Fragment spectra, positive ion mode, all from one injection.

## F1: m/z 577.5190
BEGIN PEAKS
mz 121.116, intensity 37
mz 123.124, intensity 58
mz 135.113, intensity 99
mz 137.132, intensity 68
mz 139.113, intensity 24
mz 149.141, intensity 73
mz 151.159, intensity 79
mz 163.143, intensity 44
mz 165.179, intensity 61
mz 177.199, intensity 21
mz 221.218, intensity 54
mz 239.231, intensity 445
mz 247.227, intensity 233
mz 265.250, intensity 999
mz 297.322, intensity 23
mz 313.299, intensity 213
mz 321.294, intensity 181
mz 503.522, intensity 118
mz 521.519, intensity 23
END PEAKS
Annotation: Ion formula probably C37H69O4+. RT = 1690 s

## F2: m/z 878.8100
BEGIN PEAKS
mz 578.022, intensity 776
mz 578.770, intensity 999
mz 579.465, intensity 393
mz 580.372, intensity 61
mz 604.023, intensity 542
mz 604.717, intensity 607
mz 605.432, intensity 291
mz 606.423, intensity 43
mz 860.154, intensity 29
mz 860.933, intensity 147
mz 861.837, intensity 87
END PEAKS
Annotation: Ion formula probably C55H106NO6+. The selected precursor is its M+2 isotope peak. RT = 1688 s

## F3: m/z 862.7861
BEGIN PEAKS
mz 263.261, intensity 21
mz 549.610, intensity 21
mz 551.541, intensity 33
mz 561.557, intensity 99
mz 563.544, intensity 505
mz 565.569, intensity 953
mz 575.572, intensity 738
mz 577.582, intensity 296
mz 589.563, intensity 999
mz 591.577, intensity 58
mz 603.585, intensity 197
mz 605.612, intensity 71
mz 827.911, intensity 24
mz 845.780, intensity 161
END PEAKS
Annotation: The ion is C54H104NO6+. A better scan would help confirm this. RT = 1686 s

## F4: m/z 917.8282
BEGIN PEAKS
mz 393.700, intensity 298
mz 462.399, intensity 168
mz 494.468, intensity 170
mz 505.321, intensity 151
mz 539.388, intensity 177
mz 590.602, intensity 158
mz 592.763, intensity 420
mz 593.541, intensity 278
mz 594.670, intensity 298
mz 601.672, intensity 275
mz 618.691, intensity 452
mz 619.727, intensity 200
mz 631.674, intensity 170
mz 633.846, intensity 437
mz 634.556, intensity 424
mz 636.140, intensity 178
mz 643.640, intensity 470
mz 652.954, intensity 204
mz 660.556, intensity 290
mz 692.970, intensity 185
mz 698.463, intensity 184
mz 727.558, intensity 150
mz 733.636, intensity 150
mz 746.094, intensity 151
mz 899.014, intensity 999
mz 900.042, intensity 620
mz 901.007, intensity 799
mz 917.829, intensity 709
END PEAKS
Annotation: Ion formula probably C57H109N2O6+. A better scan would help confirm this. RT = 1692 s

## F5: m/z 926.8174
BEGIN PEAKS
mz 315.238, intensity 34
mz 577.527, intensity 360
mz 603.538, intensity 243, id C39H71O4+
mz 625.538, intensity 46
mz 627.556, intensity 270, id C38H75O6+
mz 629.563, intensity 50
mz 631.606, intensity 23
mz 653.558, intensity 299
mz 891.774, intensity 59
mz 909.791, intensity 999, id C59H105O6+
END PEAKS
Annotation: The ion is C59H108NO6+. Likely class: Glycerolipids. A better scan would help confirm this. RT = 1681 s

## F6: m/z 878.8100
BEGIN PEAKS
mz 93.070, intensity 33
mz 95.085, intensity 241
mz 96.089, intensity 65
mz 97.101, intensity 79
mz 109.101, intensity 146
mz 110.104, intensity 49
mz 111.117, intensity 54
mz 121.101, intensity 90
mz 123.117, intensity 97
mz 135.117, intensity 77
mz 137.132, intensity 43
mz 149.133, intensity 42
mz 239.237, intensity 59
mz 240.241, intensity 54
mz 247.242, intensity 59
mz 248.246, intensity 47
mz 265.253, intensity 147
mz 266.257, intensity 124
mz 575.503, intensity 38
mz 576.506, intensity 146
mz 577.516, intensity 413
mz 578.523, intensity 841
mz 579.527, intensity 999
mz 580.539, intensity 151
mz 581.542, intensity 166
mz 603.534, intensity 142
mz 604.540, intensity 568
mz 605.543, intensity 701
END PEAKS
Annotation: Ion formula probably C55H106NO6+. The selected precursor is its M+2 isotope peak. RT = 1697 s

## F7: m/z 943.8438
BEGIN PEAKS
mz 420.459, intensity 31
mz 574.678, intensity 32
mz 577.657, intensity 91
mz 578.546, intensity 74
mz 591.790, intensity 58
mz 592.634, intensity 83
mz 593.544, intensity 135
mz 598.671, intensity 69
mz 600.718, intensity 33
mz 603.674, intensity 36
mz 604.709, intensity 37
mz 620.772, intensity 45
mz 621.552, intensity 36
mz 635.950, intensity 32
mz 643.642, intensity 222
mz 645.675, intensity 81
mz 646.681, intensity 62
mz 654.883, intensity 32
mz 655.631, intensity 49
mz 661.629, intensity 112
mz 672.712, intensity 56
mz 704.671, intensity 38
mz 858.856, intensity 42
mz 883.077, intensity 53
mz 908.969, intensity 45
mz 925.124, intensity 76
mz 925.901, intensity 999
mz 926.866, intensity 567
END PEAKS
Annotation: Ion formula probably C59H111N2O6+. Another ion of the same compound would help confirm this. Some main peaks are unassigned, so the spectrum may be mixed. RT = 1696 s

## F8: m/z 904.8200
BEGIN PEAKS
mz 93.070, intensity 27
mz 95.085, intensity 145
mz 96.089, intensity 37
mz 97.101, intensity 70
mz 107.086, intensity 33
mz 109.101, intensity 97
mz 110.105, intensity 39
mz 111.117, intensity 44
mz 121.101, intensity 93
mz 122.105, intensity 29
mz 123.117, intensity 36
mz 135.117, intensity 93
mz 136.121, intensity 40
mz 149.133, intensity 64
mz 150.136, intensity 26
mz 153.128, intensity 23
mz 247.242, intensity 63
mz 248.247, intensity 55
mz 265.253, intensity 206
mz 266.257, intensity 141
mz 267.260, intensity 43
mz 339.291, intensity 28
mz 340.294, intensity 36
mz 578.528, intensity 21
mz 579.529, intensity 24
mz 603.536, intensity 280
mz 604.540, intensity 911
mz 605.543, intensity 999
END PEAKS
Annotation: Ion formula probably C57H108NO6+. The selected precursor is its M+2 isotope peak. RT = 1691 s

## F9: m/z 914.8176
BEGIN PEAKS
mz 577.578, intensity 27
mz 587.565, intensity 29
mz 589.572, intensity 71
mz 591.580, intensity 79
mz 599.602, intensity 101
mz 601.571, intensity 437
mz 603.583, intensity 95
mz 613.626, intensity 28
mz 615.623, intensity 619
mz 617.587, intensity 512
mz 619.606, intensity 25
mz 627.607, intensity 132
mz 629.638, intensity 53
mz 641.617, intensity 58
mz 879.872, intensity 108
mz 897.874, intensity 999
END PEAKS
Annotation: Ion formula probably C58H108NO6+. A better scan would help confirm this. RT = 1683 s

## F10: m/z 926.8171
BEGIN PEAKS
mz 269.262, intensity 35
mz 287.272, intensity 90
mz 341.361, intensity 29
mz 603.664, intensity 27
mz 605.626, intensity 999, id C41H81O2+
mz 625.602, intensity 230
mz 627.604, intensity 224
mz 891.893, intensity 31
mz 909.854, intensity 469
END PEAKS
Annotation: Ion formula probably C59H108NO6+. A better scan would help confirm this. RT = 1689 s

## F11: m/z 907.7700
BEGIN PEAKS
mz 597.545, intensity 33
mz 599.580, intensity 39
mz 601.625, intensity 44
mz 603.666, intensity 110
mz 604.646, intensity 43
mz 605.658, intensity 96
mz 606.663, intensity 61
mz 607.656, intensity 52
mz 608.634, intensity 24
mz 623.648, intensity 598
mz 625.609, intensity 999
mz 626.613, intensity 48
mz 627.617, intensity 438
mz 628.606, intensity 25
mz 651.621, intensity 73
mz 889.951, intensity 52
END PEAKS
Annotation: The ion is C57H104NaO6+. A better scan would help confirm this. RT = 1698 s

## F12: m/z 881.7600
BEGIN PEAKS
mz 577.606, intensity 110
mz 578.661, intensity 24
mz 579.596, intensity 50
mz 580.648, intensity 73
mz 581.630, intensity 53
mz 599.609, intensity 999, id C40H80NaO+
mz 600.558, intensity 44
mz 603.613, intensity 71
mz 605.681, intensity 28
mz 606.669, intensity 35
mz 607.652, intensity 34
mz 625.612, intensity 711, id C40H81O4+
mz 626.606, intensity 32
mz 863.856, intensity 21
END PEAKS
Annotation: Likely formula C55H102O6 ([M+Na]+, ion C55H102NaO6+). Likely class: Glycerolipids. A better scan would help confirm this. RT = 1692 s

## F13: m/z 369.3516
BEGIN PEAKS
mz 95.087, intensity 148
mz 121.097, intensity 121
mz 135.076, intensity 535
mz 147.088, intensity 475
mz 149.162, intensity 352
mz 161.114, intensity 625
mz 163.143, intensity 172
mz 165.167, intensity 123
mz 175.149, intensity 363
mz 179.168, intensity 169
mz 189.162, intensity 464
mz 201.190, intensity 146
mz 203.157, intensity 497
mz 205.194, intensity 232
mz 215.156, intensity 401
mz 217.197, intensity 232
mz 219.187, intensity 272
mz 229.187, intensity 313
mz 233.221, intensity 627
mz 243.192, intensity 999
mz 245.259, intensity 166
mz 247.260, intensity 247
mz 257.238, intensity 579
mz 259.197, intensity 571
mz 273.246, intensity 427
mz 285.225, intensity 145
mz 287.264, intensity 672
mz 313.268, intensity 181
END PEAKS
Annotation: Ion formula probably C27H45+. A better scan would help confirm this. Some main peaks are unassigned, so the spectrum may be mixed. RT = 1675 s

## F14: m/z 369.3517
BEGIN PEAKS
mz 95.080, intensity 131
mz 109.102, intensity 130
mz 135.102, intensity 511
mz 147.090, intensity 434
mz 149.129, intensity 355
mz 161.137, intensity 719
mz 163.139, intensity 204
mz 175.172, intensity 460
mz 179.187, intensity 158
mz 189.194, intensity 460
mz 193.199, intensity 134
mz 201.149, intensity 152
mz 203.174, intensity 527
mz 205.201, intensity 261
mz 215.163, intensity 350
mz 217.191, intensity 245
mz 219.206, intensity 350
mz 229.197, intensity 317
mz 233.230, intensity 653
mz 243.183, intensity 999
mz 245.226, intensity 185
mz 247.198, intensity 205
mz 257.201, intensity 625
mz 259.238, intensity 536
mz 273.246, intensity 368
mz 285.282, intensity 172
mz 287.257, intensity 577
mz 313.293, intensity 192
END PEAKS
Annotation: Ion formula probably C27H45+. A better scan would help confirm this. Some main peaks are unassigned, so the spectrum may be mixed. RT = 1685 s

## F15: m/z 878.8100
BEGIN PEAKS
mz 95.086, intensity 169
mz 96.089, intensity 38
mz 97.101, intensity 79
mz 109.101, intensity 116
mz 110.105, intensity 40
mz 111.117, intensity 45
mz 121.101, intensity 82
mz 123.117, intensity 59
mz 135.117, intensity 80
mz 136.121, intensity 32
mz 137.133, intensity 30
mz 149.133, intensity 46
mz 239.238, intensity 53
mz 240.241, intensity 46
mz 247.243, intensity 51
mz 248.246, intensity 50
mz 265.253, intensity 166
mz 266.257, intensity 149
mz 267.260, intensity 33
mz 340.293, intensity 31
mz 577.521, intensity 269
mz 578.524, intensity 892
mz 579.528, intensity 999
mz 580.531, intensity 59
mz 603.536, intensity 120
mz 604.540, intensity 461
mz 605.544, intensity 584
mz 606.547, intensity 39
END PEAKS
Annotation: Ion formula probably C55H106NO6+. The selected precursor is its M+2 isotope peak. RT = 1688 s

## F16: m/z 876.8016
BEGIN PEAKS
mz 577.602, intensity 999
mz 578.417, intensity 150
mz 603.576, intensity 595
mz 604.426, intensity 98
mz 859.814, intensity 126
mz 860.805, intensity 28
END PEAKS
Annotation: Ion formula probably C55H106NO6+. A better scan would help confirm this. RT = 1687 s

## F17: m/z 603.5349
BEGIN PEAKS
mz 135.139, intensity 92
mz 149.138, intensity 78
mz 151.188, intensity 39
mz 163.157, intensity 43
mz 165.212, intensity 37
mz 177.166, intensity 22
mz 247.257, intensity 241
mz 265.289, intensity 999, id C19H37+
mz 266.267, intensity 24
mz 321.303, intensity 198
mz 323.335, intensity 26
mz 339.297, intensity 264
mz 511.521, intensity 27
mz 529.527, intensity 179
mz 547.537, intensity 38
END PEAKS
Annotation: Ion formula probably C39H71O4+. RT = 1690 s

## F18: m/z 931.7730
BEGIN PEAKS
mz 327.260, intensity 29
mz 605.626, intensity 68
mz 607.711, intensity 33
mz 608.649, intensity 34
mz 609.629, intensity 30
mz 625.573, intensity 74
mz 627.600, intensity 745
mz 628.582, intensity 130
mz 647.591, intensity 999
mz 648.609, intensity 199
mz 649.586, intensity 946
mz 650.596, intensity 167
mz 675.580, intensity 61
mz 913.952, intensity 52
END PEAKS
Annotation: The ion is C59H104NaO6+. A better scan would help confirm this. RT = 1688 s

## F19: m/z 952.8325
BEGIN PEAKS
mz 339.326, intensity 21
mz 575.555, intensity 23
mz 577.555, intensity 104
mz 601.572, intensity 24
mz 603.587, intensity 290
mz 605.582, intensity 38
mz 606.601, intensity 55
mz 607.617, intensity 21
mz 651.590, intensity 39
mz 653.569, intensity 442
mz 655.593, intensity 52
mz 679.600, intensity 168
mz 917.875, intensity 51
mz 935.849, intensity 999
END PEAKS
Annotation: The ion is C61H110NO6+. A better scan would help confirm this. RT = 1679 s

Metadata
Sample origin: Homo sapiens
Instrument: LTQ Velos ETD
Study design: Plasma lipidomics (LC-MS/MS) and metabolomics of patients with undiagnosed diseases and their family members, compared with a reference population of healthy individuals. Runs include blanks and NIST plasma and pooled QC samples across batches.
Method: LC-MS/MS lipidomics, positive mode
Material: blood plasma
Title: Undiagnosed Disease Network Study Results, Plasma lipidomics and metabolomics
